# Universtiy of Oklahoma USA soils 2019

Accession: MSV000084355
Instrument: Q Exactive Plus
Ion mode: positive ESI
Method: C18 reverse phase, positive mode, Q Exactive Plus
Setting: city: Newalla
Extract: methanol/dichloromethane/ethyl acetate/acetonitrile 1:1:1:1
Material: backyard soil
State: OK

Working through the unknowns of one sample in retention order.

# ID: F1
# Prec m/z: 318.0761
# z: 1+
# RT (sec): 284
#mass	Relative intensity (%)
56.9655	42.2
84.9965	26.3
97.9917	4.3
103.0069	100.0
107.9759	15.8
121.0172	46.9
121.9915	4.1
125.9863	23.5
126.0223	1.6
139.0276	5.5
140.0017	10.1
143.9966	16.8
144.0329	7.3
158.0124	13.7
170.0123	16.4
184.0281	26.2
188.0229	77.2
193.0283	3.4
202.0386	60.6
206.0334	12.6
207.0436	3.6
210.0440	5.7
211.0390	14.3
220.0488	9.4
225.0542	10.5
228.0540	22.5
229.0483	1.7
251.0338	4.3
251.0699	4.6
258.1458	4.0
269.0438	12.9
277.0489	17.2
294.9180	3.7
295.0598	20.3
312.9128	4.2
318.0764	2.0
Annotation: Probably not a sample metabolite as such: calcium adduct ion, CaC13H19O5Na+.

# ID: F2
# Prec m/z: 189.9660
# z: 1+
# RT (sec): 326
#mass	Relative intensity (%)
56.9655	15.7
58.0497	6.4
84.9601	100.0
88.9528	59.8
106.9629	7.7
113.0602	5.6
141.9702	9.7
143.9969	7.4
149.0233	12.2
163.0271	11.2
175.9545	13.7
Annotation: Likely inorganic or metal-containing ion. A better scan would help confirm this.

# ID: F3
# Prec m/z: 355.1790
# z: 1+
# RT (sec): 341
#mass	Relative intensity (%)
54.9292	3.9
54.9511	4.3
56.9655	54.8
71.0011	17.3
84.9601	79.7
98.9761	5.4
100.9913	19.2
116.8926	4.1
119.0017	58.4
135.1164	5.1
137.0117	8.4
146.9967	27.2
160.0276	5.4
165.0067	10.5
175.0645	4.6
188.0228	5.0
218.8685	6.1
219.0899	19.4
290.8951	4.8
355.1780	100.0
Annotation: Probably not a sample metabolite as such: calcium adduct ion, CaC17H31O5+.

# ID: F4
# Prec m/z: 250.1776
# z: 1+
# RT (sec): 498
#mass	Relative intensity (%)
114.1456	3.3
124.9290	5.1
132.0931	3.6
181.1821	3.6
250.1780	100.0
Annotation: The ion is C13H25NNaO2+. This ion alone may not settle the call.

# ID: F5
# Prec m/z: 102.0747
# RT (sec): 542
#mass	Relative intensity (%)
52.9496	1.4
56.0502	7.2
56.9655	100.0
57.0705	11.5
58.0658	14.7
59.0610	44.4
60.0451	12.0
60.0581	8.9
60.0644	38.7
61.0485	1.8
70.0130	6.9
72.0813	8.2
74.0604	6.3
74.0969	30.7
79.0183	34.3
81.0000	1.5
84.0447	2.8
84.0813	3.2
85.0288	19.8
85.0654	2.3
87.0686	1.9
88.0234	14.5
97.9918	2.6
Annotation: Neutral losses: C2H2O to 60.0644.

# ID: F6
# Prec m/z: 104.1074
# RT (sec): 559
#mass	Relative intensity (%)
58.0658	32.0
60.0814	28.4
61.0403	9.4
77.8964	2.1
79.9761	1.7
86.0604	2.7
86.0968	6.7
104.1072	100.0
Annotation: Likely Choline, C[N+](C)(C)CCO (C5H14NO, [M]+).
Peaks: 58.0658 = C3H8N+ dimethyliminium; 60.0814 = C3H10N+ protonated trimethylamine; 86.0968 = C5H12N+ (H2O lost); 104.1072 = C5H14NO+ precursor
Chance of each structure for C5H14NO [M]+: Choline, C[N+](C)(C)CCO: 0.89; none of these: 0.11

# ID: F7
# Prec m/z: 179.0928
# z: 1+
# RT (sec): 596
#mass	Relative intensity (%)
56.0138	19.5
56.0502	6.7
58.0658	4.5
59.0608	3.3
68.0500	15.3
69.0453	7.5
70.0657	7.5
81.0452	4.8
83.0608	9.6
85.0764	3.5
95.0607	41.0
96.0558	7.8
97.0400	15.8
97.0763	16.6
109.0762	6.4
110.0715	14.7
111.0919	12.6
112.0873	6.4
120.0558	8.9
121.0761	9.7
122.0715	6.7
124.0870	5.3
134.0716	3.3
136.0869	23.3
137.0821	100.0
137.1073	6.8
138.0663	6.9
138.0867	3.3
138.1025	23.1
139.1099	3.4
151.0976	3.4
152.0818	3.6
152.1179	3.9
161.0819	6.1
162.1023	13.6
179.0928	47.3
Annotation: C8H11N4O+; most likely C8H10N4O as [M+H]+. No structure assigned.
Peaks: 56.0138 = C2H2NO+; 56.0502 = C3H6N+; 58.0658 = C3H8N+; 68.0500 = C4H6N+; 69.0453 = C3H5N2+; 70.0657 = C4H8N+; 81.0452 = C4H5N2+ (C4H6N2O lost); 83.0608 = C4H7N2+ (C4H4N2O lost); 95.0607 = C5H7N2+ (C3H4N2O lost); 96.0558 = C4H6N3+ (C4H5NO lost); 97.0400 = C4H5N2O+ (C4H6N2 lost); 97.0763 = C5H9N2+ (C3H2N2O lost); 109.0762 = C6H9N2+ (C2H2N2O lost); 110.0715 = C5H8N3+ (C3H3NO lost); 111.0919 = C6H11N2+ (C2N2O lost); 112.0873 = C5H10N3+ (C3HNO lost); 120.0558 = C6H6N3+ (C2H5NO lost); 121.0761 = C7H9N2+ (CH2N2O lost); 122.0715 = C6H8N3+ (C2H3NO lost); 124.0870 = C6H10N3+ (C2HNO lost); 136.0869 = C7H10N3+ (HNCO lost); 137.0821 = C6H9N4+ (C2H2O lost); 138.0663 = C6H8N3O+ (C2H3N lost); 161.0819 = C8H9N4+ (H2O lost); 179.0928 = C8H11N4O+ precursor

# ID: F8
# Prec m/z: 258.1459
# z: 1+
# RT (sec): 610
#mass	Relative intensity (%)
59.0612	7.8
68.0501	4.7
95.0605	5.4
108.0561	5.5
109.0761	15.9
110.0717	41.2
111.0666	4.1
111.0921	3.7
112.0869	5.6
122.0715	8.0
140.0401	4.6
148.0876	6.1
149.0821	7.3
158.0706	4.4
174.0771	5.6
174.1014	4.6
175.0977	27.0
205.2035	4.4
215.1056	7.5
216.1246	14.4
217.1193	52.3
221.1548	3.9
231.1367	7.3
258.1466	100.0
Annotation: Small ions: 111.0921 C6H11N2+, 109.0761 C6H9N2+, 95.0605 C5H7N2+, 68.0501 C4H6N+, 59.0612 C2H7N2+. Tentative formulas, best first: C12H16N7+ (score 0.15, explains 90%).

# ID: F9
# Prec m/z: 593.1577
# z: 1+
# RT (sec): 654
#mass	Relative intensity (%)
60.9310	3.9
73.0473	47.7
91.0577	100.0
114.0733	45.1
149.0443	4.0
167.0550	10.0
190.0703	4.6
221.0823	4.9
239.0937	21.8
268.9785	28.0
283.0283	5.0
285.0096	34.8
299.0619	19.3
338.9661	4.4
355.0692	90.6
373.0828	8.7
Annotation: Likely siloxane background ion.

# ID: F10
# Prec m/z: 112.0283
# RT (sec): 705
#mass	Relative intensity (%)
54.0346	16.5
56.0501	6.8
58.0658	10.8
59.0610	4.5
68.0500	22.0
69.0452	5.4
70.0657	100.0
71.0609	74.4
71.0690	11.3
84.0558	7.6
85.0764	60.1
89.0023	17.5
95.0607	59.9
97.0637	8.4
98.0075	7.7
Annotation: Small ions: 54.0346 C3H4N+.

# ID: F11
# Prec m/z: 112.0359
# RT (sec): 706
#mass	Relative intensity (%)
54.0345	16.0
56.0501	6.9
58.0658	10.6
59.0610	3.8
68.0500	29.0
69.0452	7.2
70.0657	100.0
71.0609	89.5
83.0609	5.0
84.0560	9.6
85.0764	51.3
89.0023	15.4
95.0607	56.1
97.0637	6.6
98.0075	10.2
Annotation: Small ions: 56.0501 C3H6N+.

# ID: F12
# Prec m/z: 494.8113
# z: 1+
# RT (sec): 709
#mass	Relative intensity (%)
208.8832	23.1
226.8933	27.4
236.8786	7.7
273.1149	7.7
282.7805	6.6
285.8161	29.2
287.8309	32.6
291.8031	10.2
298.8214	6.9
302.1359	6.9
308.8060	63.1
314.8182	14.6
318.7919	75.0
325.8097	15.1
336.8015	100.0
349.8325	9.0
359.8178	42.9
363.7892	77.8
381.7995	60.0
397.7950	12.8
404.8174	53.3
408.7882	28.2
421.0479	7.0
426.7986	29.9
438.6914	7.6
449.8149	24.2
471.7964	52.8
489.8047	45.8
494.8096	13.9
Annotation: Likely inorganic or metal-containing ion.

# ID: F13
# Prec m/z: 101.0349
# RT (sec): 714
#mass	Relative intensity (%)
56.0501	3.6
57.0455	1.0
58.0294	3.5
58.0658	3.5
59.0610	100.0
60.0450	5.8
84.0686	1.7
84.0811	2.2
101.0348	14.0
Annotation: The ion is C3H5N2O2+. A better scan would help confirm this. Some main peaks are unassigned, so the spectrum may be mixed.

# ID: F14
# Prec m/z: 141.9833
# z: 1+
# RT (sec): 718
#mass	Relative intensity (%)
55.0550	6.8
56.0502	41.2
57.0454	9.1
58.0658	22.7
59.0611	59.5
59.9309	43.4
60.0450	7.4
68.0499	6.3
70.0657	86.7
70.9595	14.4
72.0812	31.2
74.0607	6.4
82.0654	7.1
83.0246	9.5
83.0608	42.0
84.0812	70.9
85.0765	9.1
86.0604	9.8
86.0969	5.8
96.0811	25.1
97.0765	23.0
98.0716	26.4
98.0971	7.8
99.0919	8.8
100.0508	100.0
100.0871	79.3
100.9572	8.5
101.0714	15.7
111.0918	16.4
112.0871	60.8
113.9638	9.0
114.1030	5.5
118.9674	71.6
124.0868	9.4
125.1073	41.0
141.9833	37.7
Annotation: Unassigned.

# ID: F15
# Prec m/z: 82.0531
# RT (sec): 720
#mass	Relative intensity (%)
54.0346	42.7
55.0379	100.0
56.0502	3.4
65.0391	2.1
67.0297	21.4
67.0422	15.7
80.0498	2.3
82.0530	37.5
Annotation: Small ions: 67.0297 C3H3N2+, 54.0346 C3H4N+.

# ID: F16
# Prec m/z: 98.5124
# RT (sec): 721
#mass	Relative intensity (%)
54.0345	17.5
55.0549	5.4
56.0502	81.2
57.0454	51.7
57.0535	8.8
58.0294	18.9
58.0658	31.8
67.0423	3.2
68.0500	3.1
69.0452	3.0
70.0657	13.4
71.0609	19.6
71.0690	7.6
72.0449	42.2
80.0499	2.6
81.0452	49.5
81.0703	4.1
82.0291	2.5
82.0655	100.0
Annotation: No confident match or formula.
